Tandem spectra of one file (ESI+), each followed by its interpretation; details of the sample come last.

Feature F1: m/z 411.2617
70.0713:11 72.0870:5 116.0753:17 171.1531:13 213.1268:100[C15H17O+] 214.1300:12
What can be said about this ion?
[M+H]+ of C20H34N4O5; probably CC(C)C(N)C(=O)NC(C(=O)N1CCCC1C(=O)N1CCCC1C(=O)O)C(C)C or a near isomer. Likely class: Polypeptides. It comes off at 2.7 min.
Candidates for C20H34N4O5 [M+H]+, with the chance of each: 78% CC(C)C(N)C(=O)NC(C(=O)N1CCCC1C(=O)N1CCCC1C(=O)O)C(C)C; 22% something else

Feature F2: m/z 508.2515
86.1013:10 110.0762:100 111.0782:6 156.0800:6[C11H10N+] 181.1122:4 209.1060:10[C14H13N2+] 227.1161:66 228.1206:8 391.2096:31[C18H27N6O4+] 392.2131:10 419.2055:24[C19H27N6O5+] 420.2080:5 437.2182:6 490.2435:4[C22H32N7O6+] 508.2523:70[precursor]
Best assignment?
Likely formula C22H33N7O7 ([M+H]+, ion C22H34N7O7+). Likely class: Polypeptides. It comes off at 2.8 min.
Candidates for C22H33N7O7 [M+H]+, with the chance of each: 21% CCC(C)C(NC(=O)CNC(=O)C1CCC(=O)N1)C(=O)NC(Cc1cnc[nH]1)C(=O)NC(C)C(=O)O (in silico); 79% something else

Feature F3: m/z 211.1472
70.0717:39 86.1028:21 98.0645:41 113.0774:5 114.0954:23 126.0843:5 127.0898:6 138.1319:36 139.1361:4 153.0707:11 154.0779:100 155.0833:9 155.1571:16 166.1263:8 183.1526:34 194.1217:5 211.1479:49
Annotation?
Best ion formula, uncertain: C16H19+. May be an in-source fragment. It comes off at 3.1 min.

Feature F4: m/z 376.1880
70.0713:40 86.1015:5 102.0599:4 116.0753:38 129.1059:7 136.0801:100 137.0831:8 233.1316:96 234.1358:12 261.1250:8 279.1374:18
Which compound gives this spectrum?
The ion is C19H26N3O5+. A better scan would help confirm this. Some main peaks are unassigned, so the spectrum may be mixed. It comes off at 2.7 min.

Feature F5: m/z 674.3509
147.0803:8[C10H11O+] 233.1315:12[C18H17+] 244.1323:100 245.1349:12 261.1261:9 268.1681:6 407.1936:5 504.2462:24 505.2494:6
What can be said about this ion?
[M+H]+ of C32H47N7O9; a weak lead is CC(N)C(=O)NC(C(=O)N1CCCC1C(=O)NC(Cc1ccc(O)cc1)C(=O)N1CCCC1C(=O)NC(CCC(N)=O)C(=O)O)C(C)C or something close to it. It comes off at 2.9 min.
Candidates for C32H47N7O9 [M+H]+, with the chance of each: 51% CC(N)C(=O)NC(C(=O)N1CCCC1C(=O)NC(Cc1ccc(O)cc1)C(=O)N1CCCC1C(=O)NC(CCC(N)=O)C(=O)O)C(C)C; 49% something else

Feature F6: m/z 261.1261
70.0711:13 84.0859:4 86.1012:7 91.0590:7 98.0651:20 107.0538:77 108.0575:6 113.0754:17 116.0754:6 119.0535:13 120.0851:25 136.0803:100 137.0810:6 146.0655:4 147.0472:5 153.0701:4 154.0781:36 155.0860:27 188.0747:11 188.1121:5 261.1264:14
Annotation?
Best ion formula, uncertain: C14H17N2O3+. A better scan would help confirm this. Some main peaks are unassigned, so the spectrum may be mixed. It comes off at 2.8 min.

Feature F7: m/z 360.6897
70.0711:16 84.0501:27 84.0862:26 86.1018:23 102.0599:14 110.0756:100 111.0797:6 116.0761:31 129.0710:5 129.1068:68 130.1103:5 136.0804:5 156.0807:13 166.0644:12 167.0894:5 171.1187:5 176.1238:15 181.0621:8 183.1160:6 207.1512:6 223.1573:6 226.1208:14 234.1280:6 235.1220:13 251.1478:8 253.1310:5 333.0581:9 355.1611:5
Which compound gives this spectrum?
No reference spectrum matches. Formula: undetermined. It comes off at 2.8 min.

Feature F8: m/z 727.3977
155.0861:10[C12H11+] 186.1273:13[C13H16N+] 214.1215:6 256.1318:4 284.1267:62 285.1291:9 369.2160:15 397.2107:37 398.2137:7 415.2189:4 496.2806:4[C23H38N5O7+] 497.2379:4 514.2885:100 515.2919:26 516.2919:4 610.3193:4 727.3976:11[precursor]
What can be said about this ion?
Best ion formula, uncertain: C32H55N8O11+. It comes off at 3.2 min.

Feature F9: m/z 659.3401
70.0718:5 171.1169:4[C13H15+] 217.1367:21 245.1167:100 246.1195:12 268.1684:11 387.2400:4 392.1831:7 415.2366:4 489.2361:18 490.2379:6 657.3230:9
What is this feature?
[M+H]+ of C32H46N6O9; probably CC(NC(=O)C(N)C(C)C)C(=O)N1CCCC1C(=O)NC(Cc1ccccc1)C(=O)N1CCCC1C(=O)NC(CCC(=O)O)C(=O)O or a near isomer. Likely class: Carboxylic acids and derivatives. It comes off at 3.2 min.
Candidates for C32H46N6O9 [M+H]+, with the chance of each: 80% CC(NC(=O)C(N)C(C)C)C(=O)N1CCCC1C(=O)NC(Cc1ccccc1)C(=O)N1CCCC1C(=O)NC(CCC(=O)O)C(=O)O; 20% something else

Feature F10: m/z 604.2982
70.0713:14 72.0870:6 116.0752:19 136.0800:49 169.1373:55 197.1320:61[C15H17+] 198.1354:6 201.1272:8[C14H17O+] 227.1059:77[C15H15O2+] 228.1092:9 229.1205:14 233.1317:65[C18H17+] 234.1343:10 245.1162:16 261.1263:100 262.1294:17 298.1787:7 326.1734:86 327.1766:16 342.1838:10[C19H24N3O3+] 360.1942:41 361.1969:9 441.2359:30 442.2385:8 461.2414:18 489.2358:76[C24H33N4O7+] 490.2388:22 604.2990:71[precursor]
Which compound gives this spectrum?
[M+H]+ of C29H41N5O9; probably beta-casochemotide-1, CC(C)C(NC(=O)C1CCCN1C(=O)C(N)Cc1ccc(O)cc1)C(=O)NC(CCC(=O)O)C(=O)N1CCCC1C(=O)O or a near isomer. Likely class: Polypeptides. It comes off at 3.0 min.
Candidates for C29H41N5O9 [M+H]+, with the chance of each: 74% beta-casochemotide-1, CC(C)C(NC(=O)C1CCCN1C(=O)C(N)Cc1ccc(O)cc1)C(=O)NC(CCC(=O)O)C(=O)N1CCCC1C(=O)O; 26% something else

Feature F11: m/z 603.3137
70.0713:6 136.0804:14 147.0806:12[C10H11O+] 169.1375:18 197.1318:26[C15H17+] 203.1057:5 217.0853:4[C13H13O3+] 227.1055:11 233.1314:10[C18H17+] 244.1320:100 245.0797:4 245.1346:13 261.1257:14 326.1746:7[C20H24NO3+] 346.1258:4[C13H20N3O8+] 360.1939:9 407.1939:9 489.2342:7[C24H33N4O7+] 504.2458:6[C24H34N5O7+] 603.3149:28[precursor]
Annotation?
Best ion formula, uncertain: C29H43N6O8+. It comes off at 2.9 min.
Candidates for C29H42N6O8 [M+H]+, with the chance of each: 38% CC(C)C(N)C(=O)N1CCCC1C(=O)NC(Cc1ccc(O)cc1)C(=O)N1CCCC1C(=O)NC(CCC(N)=O)C(=O)O; 3% CC(C)C(NC(=O)C1CCCN1)C(=O)NC(Cc1ccc(O)cc1)C(=O)NC(CCC(N)=O)C(=O)N1CCCC1C(=O)O (in silico); 59% something else

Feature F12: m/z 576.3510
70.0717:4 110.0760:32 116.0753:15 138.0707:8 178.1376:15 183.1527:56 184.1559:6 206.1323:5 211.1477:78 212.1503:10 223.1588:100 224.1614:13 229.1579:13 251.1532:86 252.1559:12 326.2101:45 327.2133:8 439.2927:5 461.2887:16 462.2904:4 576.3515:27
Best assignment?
Likely formula C28H45N7O6 ([M+H]+, ion C28H46N7O6+). It comes off at 3.2 min.

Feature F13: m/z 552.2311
70.0724:6 136.0803:74 137.0843:8 159.0810:11[C11H11O+] 187.0746:6[C12H11O2+] 203.1064:100[C13H15O2+] 204.1092:11 366.1672:6[C17H24N3O6+]
Annotation?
[M+H]+ of C24H33N5O10; a weak lead is CC(NC(=O)C(N)CC(=O)O)C(=O)NC(Cc1ccc(O)cc1)C(=O)N1CCCC1C(=O)NC(CO)C(=O)O or something close to it. Likely class: Polypeptides. It comes off at 2.6 min.
Candidates for C24H33N5O10 [M+H]+, with the chance of each: 55% CC(NC(=O)C(N)CC(=O)O)C(=O)NC(Cc1ccc(O)cc1)C(=O)N1CCCC1C(=O)NC(CO)C(=O)O; 45% something else

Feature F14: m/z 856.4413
155.0861:5[C12H11+] 186.1269:5[C13H16N+] 214.1212:6 230.1165:13 284.1266:44 285.1288:6 369.2152:14 397.2097:45 398.2123:10 496.2772:24 497.2361:7 497.2802:6 610.3176:13 611.3199:5 643.3300:100 644.3339:33 645.3367:8 709.3908:8 856.4411:28[precursor]
Which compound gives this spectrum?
Likely formula C37H61N9O14 ([M+H]+, ion C37H62N9O14+). Likely class: Carboxylic acids and derivatives. It comes off at 3.1 min.
Candidates for C37H61N9O14 [M+H]+, with the chance of each: 7% CCC(C)C(NC(=O)C(CCC(=O)O)NC(=O)CNC(=O)C1CCCN1C(=O)C(NC(=O)C(N)CC(N)=O)C(C)C)C(=O)NC(C(=O)NC(CCC(=O)O)C(=O)O)C(C)C (in silico); 4% CC(C)CC(NC(=O)C(CCC(=O)O)NC(=O)CNC(=O)C1CCCN1C(=O)C(NC(=O)C(N)CC(N)=O)C(C)C)C(=O)NC(C(=O)NC(CCC(=O)O)C(=O)O)C(C)C (in silico); 89% something else

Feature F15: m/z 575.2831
70.0713:25 110.0758:27 120.0849:30 127.0910:19 136.0798:19 155.0901:16 175.0944:18 183.1523:27 195.1148:13 213.1267:18[C15H17O+] 217.1266:71 226.1214:20 229.1216:13 229.1568:19 235.1221:28[C16H15N2+] 245.1324:37[C19H17+] 266.1259:29[C11H16N5O3+] 314.1729:100 315.1705:18[C18H23N2O3+] 331.1643:52[C18H23N2O4+] 363.1782:34 419.7206:15 428.2158:78 429.2169:21 500.2415:14[C26H34N3O7+] 556.2867:15 573.3138:74 575.2826:27[precursor]
Best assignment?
Likely formula C27H38N6O8 ([M+H]+, ion C27H39N6O8+). A better scan would help confirm this. It comes off at 3.1 min.
Candidates for C27H38N6O8 [M+H]+, with the chance of each: 31% NC(=O)CCC(NC(=O)C1CCCN1C(=O)C1CCCN1C(=O)C(N)Cc1ccccc1)C(=O)NC(CO)C(=O)O; 69% something else

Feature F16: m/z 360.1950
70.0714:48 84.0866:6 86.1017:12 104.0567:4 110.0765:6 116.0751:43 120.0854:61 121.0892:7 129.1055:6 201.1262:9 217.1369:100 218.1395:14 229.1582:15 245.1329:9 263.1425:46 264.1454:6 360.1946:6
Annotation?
Best ion formula, uncertain: C19H26N3O4+. A better scan would help confirm this. Some main peaks are unassigned, so the spectrum may be mixed. It comes off at 3.0 min.

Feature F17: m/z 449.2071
70.0711:14 74.0671:12 84.0873:10 86.1015:13 102.0606:10 104.0570:70 110.0762:11 112.0806:8 116.0751:73 129.1071:17 130.0544:8 130.0904:67 141.0705:35[C11H9+] 157.1012:28[C12H13+] 159.0804:10[C11H11O+] 167.0834:8 173.1333:12[C13H17+] 175.1115:91[C12H15O+] 181.1355:8 183.1512:9 185.0960:100[C13H13O+] 186.0974:12 199.1109:8[C14H15O+] 201.1281:12[C14H17O+] 203.1055:63 205.1058:15 247.1158:32 316.1293:12[C16H18N3O4+]
Annotation?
[M+H]+ of C18H32N4O7S; a weak lead is CSCCC(NC(=O)C(NC(=O)C(N)C(C)O)C(C)O)C(=O)N1CCCC1C(=O)O or something close to it. Likely class: Carboxylic acids and derivatives. It comes off at 2.8 min.
Candidates for C18H32N4O7S [M+H]+, with the chance of each: 69% CSCCC(NC(=O)C(NC(=O)C(N)C(C)O)C(C)O)C(=O)N1CCCC1C(=O)O; 31% something else

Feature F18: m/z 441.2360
70.0717:14 116.0751:20 147.0804:13[C10H11O+] 169.1376:100 170.1409:13 173.1322:7[C13H17+] 181.0995:4 197.1318:50[C15H17+] 198.1348:6 201.1273:6[C14H17O+] 209.0935:5[C10H13N2O3+] 227.1055:61 228.1079:6 229.1192:6[C10H17N2O4+] 244.1320:25 245.1165:5[C15H17O3+] 298.1800:4[C19H24NO2+] 326.1717:29[C15H24N3O5+] 327.1771:7 441.2360:4[precursor]
Best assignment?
Likely formula C20H32N4O7 ([M+H]+, ion C20H33N4O7+). It comes off at 2.6 min.
Candidates for C20H32N4O7 [M+H]+, with the chance of each: 14% CC(C)C(NC(=O)C1CCCN1)C(=O)NC(CCC(=O)O)C(=O)N1CCCC1C(=O)O (in silico); 86% something else

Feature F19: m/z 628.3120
104.0578:15 129.1054:9 147.1168:14[C11H15+] 226.1580:16[C16H20N+] 238.1223:5 244.1360:10 244.1688:100[C16H22NO+] 245.1714:13 314.1190:38 315.2057:10 385.1564:7[C16H25N4O5S+] 628.3129:97[precursor]
Best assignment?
Likely formula C27H45N7O8S ([M+H]+, ion C27H46N7O8S+). It comes off at 2.7 min.
Candidates for C27H45N7O8S [M+H]+, with the chance of each: 19% CSCCC(NC(=O)C(C)NC(=O)C1CCC(=O)N1)C(=O)NC(C)C(=O)N1CCCC1C(=O)NC(CCCCN)C(=O)O (in silico); 81% something else

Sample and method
Source: Staphylococcus aureus
Acquired on: maXis
Preparation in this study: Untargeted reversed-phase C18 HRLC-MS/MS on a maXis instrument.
This injection: medium: CA-MHB; method: RP-C18 untargeted HRLC-MS/MS, maXis
Data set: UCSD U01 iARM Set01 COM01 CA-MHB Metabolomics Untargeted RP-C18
